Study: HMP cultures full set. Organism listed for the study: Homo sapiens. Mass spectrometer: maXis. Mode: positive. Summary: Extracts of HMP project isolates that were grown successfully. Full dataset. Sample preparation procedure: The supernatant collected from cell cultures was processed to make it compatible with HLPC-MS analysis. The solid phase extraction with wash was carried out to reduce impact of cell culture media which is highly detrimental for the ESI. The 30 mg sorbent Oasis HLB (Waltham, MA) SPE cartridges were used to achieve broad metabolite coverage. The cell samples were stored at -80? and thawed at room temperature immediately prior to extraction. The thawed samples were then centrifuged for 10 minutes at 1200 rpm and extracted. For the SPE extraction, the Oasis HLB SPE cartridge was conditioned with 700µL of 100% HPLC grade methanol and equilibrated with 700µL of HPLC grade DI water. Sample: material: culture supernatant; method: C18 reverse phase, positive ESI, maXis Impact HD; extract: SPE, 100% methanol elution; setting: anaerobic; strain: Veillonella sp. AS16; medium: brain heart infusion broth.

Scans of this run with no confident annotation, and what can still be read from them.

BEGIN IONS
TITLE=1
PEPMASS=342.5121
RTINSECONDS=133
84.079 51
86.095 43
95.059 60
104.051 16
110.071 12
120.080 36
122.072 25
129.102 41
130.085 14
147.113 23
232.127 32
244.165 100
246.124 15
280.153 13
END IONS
Small ions: 86.095 C5H12N+, 84.079 C5H10N+. Possible markers: 86.095 (leucine or isoleucine immonium), 84.079 (lysine or pipecolate immonium). No formula scored well. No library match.

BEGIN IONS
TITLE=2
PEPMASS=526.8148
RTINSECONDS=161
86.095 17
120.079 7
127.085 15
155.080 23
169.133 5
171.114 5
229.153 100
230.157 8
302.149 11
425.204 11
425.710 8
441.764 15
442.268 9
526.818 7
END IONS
Small ions: 169.133 C9H17N2O+, 86.095 C5H12N+. Possible markers: 86.095 (leucine or isoleucine immonium). No formula scored well. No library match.

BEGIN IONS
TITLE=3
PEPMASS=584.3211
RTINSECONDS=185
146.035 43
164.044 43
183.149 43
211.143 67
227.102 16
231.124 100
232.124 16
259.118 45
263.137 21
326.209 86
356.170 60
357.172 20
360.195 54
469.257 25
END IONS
No formula scored well. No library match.

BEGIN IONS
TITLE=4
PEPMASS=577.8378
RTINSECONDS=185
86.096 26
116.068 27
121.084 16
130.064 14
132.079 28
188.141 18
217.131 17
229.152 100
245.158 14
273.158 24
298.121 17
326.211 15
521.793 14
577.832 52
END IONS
Small ions: 130.064 C9H8N+, 121.084 C5H13O3+, 86.096 C5H12N+. Possible markers: 86.096 (leucine or isoleucine immonium). No formula scored well. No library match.

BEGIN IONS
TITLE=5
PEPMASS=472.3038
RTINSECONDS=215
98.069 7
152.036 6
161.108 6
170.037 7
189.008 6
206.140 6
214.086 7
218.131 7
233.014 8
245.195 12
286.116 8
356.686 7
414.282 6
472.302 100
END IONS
The ion is C26H43NNaO5+. This ion alone may not settle the call.

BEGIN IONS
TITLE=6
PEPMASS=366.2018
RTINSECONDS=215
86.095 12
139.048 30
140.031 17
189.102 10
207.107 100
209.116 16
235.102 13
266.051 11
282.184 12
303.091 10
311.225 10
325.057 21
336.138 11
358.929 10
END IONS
C18H28N3O5+; most likely C18H27N3O5 as [M+H]+. No structure assigned. A better scan would help confirm this.
Annotated peaks: 209.116 C12H17O3+ | 189.102 C11H13N2O+ | 139.048 C6H7N2O2+ | 86.095 C5H12N+

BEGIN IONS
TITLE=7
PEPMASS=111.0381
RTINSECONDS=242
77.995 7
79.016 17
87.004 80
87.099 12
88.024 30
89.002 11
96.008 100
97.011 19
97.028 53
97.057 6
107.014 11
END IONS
No formula scored well. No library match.

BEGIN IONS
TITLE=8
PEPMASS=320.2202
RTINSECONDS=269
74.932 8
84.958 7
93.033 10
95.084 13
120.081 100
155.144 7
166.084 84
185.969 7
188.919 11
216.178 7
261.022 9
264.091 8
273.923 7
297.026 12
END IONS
Best ion formula, uncertain: C19H30NO3+.

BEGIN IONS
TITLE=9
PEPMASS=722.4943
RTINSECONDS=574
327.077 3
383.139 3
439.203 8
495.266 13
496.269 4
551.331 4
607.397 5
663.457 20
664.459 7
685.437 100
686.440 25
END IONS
Formula candidates: C37H73NO10P+ (score 0.11, explains 75%). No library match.
